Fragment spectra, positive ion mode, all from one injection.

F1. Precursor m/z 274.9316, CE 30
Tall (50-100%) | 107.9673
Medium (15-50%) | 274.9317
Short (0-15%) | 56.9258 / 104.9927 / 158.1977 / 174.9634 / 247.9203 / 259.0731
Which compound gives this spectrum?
Likely inorganic or metal-containing ion. A better scan would help confirm this. Estimated probability 0.78. tR 1215 s.

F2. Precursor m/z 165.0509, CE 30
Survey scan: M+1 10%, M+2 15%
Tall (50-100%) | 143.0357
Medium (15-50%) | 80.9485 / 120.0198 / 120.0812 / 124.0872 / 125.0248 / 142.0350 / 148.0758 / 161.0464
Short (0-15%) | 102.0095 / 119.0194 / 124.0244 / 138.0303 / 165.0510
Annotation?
Probably not a sample metabolite as such: magnesium adduct ion, MgC6H9N2O2+. A better scan would help confirm this. Estimated probability 0.92. tR 1200 s.

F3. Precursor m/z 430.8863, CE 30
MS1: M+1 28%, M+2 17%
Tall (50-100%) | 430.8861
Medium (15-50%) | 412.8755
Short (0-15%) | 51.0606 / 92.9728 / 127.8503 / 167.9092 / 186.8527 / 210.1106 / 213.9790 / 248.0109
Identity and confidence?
Likely inorganic or metal-containing ion. Estimated probability 0.65. tR 1219 s.

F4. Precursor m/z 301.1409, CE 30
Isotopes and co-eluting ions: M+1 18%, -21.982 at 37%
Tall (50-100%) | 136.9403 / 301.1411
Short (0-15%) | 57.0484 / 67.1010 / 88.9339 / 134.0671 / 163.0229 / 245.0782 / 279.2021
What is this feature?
Best ion formula, uncertain: C16H22NaO4+. tR 1210 s.

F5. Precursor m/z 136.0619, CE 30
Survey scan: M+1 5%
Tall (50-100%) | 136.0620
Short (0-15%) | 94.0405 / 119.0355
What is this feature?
Ion formula C5H6N5+; adduct and structure open. Estimated probability 1.00. tR 1241 s.
Assigned peaks: m/z 94.0405 C4H4N3+ (CH2N2 lost); m/z 119.0355 C5H3N4+ (NH3 lost); m/z 136.0620 precursor

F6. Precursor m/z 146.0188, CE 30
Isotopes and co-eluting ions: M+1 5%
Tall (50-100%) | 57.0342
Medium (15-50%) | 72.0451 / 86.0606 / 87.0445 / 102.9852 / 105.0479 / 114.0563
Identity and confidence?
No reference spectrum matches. No confident formula. tR 1201 s.

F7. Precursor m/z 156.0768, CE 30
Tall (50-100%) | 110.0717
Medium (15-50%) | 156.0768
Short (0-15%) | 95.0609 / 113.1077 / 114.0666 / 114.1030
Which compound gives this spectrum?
[M+H]+ of C6H9N3O2, probably histidine, NC(Cc1c[nH]cn1)C(=O)O. Estimated probability 0.89. The spectrum may be mixed. tR 1188 s.
Candidates for C6H9N3O2 [M+H]+, with the chance of each: histidine, NC(Cc1c[nH]cn1)C(=O)O (89%); not listed (11%)
Assigned peaks: m/z 95.0609 C5H7N2+ (CH3NO2 lost); m/z 110.0717 C5H8N3+ histidine immonium; m/z 114.0666 C4H8N3O+ (C2H2O lost); m/z 156.0768 precursor

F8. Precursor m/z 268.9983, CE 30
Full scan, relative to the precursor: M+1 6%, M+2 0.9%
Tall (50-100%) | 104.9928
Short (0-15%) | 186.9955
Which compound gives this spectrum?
Probably not a sample metabolite as such: salt cluster ion, C6H9O6Na4+. Estimated probability 0.97. tR 1197 s.

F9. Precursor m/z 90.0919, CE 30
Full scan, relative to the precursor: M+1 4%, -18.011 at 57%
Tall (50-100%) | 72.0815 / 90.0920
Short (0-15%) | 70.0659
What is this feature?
Ion C4H12NO+, likely [M+H]+ of C4H11NO; structure open. Estimated probability 0.82. tR 1200 s.
Candidates for C4H11NO [M+H]+, with the chance of each: Dimethylethanolamine, CN(C)CCO (48%); 2-(ethylamino)ethanol, CCNCCO (4%); not listed (48%)
Assigned peaks: m/z 72.0815 C4H10N+ (H2O lost); m/z 90.0920 precursor

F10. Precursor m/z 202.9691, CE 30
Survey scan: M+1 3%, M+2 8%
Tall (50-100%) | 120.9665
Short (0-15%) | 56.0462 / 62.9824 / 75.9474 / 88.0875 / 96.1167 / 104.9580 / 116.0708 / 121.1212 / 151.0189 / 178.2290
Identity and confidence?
Probably not a sample metabolite as such: salt cluster ion, C2H6O6PNa2+. Estimated probability 0.95. tR 1232 s.

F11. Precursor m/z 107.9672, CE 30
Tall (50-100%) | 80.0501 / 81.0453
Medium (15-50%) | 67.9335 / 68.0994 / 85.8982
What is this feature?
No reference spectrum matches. No confident formula. tR 1244 s.

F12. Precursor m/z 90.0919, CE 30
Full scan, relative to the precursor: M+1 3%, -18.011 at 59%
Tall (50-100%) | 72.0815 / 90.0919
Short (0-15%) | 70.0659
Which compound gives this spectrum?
Ion C4H12NO+, likely [M+H]+ of C4H11NO; structure open. Estimated probability 0.82. tR 1178 s.
Candidates for C4H11NO [M+H]+, with the chance of each: Dimethylethanolamine, CN(C)CCO (48%); 2-(ethylamino)ethanol, CCNCCO (4%); not listed (48%)
Assigned peaks: m/z 72.0815 C4H10N+ (H2O lost); m/z 90.0919 precursor

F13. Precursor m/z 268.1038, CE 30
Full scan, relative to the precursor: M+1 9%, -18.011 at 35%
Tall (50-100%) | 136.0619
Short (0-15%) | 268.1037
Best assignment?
Ion formula C10H14N5O4+; adduct and structure open. A better scan would help confirm this. Estimated probability 0.97. tR 1244 s.
Candidates for C10H13N5O4 [M+H]+, with the chance of each: 2-(hydroxymethyl)-5-(2-imino-1H-purin-9-yl)oxolane-3,4-diol, N=c1nc2c(c[nH]1)ncn2C1OC(CO)C(O)C1O (11%); Adenosine, Nc1ncnc2c1ncn2C1OC(CO)C(O)C1O (8%); 2-(6-aminopurin-9-yl)-5-methoxyoxolane-3,4-diol, COC1OC(n2cnc3c(N)ncnc32)C(O)C1O (6%); not listed (75%)
Assigned peaks: m/z 136.0619 C5H6N5+; m/z 268.1037 precursor

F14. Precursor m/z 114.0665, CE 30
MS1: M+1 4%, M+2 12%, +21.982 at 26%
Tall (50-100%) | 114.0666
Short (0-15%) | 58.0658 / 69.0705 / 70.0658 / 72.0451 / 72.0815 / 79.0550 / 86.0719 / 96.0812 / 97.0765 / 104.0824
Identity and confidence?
Tentatively Creatinine, CN1CC(=O)NC1=N or a related isomer (C4H7N3O, [M+H]+). Likely class: Carboxylic acids and derivatives. Estimated probability 0.54. tR 1175 s.
Candidates, with the chance of each: Creatinine, CN1CC(=O)NC1=N as [M+H]+ (38%); Creatine, CN(CC(=O)O)C(=N)N as [M+H-H2O]+ (7%); not listed (55%)
Assigned peaks: m/z 58.0658 C3H8N+ (CN2O lost); m/z 72.0451 C3H6NO+ (CH2N2 lost); m/z 86.0719 C3H8N3+ (CO lost); m/z 114.0666 precursor

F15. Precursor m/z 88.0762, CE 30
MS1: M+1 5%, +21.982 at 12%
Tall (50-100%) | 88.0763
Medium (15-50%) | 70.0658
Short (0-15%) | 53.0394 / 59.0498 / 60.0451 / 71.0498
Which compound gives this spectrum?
Ion C4H10NO+, likely [M+H]+ of C4H9NO; structure open. Estimated probability 0.87. tR 1206 s.
Candidates for C4H9NO [M+H]+, with the chance of each: 3-aminobut-3-en-2-ol, C=C(N)C(C)O (12%); 1-aminobut-3-en-1-ol, C=CCC(N)O (4%); 2-methylazetidin-2-ol, CC1(O)CCN1 (4%); not listed (80%)
Assigned peaks: m/z 53.0394 C4H5+ (H2O + NH3 lost); m/z 59.0498 C3H7O+ (CH3N lost); m/z 60.0451 C2H6NO+ (C2H4 lost); m/z 70.0658 C4H8N+ (H2O lost); m/z 71.0498 C4H7O+ (NH3 lost); m/z 88.0763 precursor

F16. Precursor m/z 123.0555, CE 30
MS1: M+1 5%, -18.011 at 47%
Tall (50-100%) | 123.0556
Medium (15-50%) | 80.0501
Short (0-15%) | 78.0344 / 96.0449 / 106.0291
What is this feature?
[M+H]+ of C6H6N2O; best candidate, uncertain: Nicotinamide, NC(=O)c1cccnc1. Likely class: Pyridines and derivatives. Estimated probability 0.65. tR 1199 s.
Candidates for C6H6N2O [M+H]+, with the chance of each: Nicotinamide, NC(=O)c1cccnc1 (65%); not listed (35%)
Assigned peaks: m/z 78.0344 C5H4N+ (CH3NO lost); m/z 80.0501 C5H6N+ (HNCO lost); m/z 96.0449 C5H6NO+ (HCN lost); m/z 106.0291 C6H4NO+ (NH3 lost); m/z 123.0556 precursor

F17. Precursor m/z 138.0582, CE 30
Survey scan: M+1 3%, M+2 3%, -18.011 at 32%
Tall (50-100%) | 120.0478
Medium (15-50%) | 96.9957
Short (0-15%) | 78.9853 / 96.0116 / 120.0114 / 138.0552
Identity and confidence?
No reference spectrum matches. No confident formula. Neutral losses: H2O to 120.0478, C3H9N to 78.9853. tR 1179 s.

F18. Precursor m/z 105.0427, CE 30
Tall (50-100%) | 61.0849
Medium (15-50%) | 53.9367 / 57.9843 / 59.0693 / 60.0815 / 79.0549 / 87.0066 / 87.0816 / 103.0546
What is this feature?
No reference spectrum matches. No confident formula. The spectrum may be mixed. tR 1199 s.

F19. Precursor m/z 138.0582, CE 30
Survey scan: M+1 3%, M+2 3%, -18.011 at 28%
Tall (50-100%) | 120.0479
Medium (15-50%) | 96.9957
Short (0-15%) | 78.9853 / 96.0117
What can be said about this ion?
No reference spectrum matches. No confident formula. Neutral losses: H2O to 120.0479, C3H9N to 78.9853. tR 1215 s.

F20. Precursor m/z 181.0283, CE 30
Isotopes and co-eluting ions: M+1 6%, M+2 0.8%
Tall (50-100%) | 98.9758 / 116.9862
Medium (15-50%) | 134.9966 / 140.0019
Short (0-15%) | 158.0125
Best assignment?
Probably not a sample metabolite as such: calcium adduct ion, CaC6H9N2O2+. Estimated probability 0.89. tR 1240 s.

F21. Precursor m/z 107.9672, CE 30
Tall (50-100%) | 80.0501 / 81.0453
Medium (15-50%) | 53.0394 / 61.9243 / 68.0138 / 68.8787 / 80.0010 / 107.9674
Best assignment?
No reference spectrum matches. No confident formula. tR 1196 s.

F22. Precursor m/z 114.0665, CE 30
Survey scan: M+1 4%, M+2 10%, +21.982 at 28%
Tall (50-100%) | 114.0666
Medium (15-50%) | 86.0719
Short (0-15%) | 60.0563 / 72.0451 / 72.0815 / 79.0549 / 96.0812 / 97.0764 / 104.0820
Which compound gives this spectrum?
Tentatively Creatinine, CN1CC(=O)NC1=N or a related isomer (C4H7N3O, [M+H]+). Estimated probability 0.54. tR 1212 s.
Candidates, with the chance of each: Creatinine, CN1CC(=O)NC1=N as [M+H]+ (38%); Creatine, CN(CC(=O)O)C(=N)N as [M+H-H2O]+ (7%); not listed (55%)
Assigned peaks: m/z 72.0451 C3H6NO+ (CH2N2 lost); m/z 86.0719 C3H8N3+ (CO lost); m/z 114.0666 precursor

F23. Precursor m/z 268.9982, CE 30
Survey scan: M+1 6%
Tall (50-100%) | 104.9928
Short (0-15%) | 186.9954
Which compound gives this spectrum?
Probably not a sample metabolite as such: salt cluster ion, C6H9O6Na4+. Estimated probability 0.97. tR 1221 s.

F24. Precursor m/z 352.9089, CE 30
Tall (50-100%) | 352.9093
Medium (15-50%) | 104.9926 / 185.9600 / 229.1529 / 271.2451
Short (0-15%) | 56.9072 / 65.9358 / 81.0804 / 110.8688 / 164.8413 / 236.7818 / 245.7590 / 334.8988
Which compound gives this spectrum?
Likely inorganic or metal-containing ion. Estimated probability 0.65. tR 1236 s.

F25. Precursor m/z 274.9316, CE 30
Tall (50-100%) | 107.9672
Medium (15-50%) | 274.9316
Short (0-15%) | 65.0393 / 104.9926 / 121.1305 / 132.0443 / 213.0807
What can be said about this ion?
Likely inorganic or metal-containing ion. A better scan would help confirm this. Estimated probability 0.78. tR 1244 s.

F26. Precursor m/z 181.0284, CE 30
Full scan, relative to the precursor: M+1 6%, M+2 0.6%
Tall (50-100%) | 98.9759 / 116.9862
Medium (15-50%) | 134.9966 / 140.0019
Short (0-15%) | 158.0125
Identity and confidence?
Probably not a sample metabolite as such: calcium adduct ion, CaC6H9N2O2+. Estimated probability 0.89. tR 1214 s.

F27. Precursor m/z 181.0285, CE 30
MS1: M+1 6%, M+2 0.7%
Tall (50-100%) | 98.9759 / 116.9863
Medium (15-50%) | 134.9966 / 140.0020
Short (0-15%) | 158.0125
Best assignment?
Probably not a sample metabolite as such: calcium adduct ion, CaC6H9N2O2+. Estimated probability 0.89. tR 1189 s.

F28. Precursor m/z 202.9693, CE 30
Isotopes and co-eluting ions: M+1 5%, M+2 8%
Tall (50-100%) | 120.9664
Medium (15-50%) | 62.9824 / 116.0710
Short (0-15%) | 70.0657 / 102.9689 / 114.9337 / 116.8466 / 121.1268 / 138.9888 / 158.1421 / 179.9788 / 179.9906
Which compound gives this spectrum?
Probably not a sample metabolite as such: salt cluster ion, C2H6O6PNa2+. Estimated probability 0.95. tR 1207 s.

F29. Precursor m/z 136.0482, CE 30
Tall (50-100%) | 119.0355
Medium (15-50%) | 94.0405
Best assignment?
Ion formula C4H7N3NaO+; adduct and structure open. Another ion of the same compound would help confirm this. The spectrum may be mixed. tR 1244 s.

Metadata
Organism or sample type: Mus musculus
Instrument: Thermo Q Exactive HF-X Orbitrap
Genotype: hepatic Pptc7 knockout
Extract: acetonitrile/methanol/water 4/4/2
Material: Liver
Treatment: fasting 18 h
Method: HILIC positive mode
Sample: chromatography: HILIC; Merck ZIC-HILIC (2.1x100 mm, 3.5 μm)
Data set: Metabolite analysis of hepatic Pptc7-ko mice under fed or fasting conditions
